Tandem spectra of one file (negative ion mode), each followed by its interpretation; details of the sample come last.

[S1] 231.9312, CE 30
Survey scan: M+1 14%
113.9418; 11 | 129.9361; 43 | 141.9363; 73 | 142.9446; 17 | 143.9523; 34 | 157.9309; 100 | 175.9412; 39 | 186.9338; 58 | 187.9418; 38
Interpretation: Reads as inorganic or metal-containing ion. RT = 5.7 min

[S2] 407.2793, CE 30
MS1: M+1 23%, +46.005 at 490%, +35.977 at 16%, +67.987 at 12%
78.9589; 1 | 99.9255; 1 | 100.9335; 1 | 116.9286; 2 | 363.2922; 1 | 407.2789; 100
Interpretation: Ion formula probably C24H39O5-. RT = 5.7 min

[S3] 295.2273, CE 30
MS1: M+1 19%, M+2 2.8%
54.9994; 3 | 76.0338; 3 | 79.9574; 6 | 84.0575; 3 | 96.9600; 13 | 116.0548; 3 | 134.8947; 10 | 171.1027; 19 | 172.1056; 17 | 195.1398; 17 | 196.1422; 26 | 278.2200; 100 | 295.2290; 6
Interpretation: Composition C18H31O3-; not identified further. May be an in-source fragment. Some main peaks are unassigned, so the spectrum may be mixed. RT = 5.7 min

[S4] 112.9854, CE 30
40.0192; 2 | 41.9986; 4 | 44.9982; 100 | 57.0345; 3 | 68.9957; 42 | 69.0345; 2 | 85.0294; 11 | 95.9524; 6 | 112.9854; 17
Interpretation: Composition C2F3O2-; not identified further. Some main peaks are unassigned, so the spectrum may be mixed. RT = 5.7 min

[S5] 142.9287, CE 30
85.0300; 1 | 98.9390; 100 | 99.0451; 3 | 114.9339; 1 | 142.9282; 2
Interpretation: Reads as inorganic or metal-containing ion. RT = 5.7 min

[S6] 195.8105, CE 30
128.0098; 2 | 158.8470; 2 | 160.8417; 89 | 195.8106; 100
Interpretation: Reads as inorganic or metal-containing ion. This scan alone may not settle the call. RT = 5.7 min

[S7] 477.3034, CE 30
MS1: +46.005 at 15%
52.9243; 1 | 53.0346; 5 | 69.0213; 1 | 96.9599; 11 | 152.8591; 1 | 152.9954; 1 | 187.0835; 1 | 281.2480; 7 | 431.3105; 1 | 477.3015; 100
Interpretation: Ion formula probably C28H43O6-. The selected precursor is its M+2 isotope peak. RT = 5.7 min

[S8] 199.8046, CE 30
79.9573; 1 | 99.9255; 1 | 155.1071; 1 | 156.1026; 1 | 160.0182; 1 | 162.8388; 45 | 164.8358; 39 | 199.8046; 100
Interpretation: Reads as inorganic or metal-containing ion. This scan alone may not settle the call. RT = 5.7 min

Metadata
Organism or sample type: Mus musculus
Instrument: Thermo Orbitrap Exploris 120
Time: 8 weeks
Extract: 80% methanol-water
Dose: 0 mg/kg
Treatment: saline control (gavage)
Strain: C57BL/6J
Material: ileal contents
Project: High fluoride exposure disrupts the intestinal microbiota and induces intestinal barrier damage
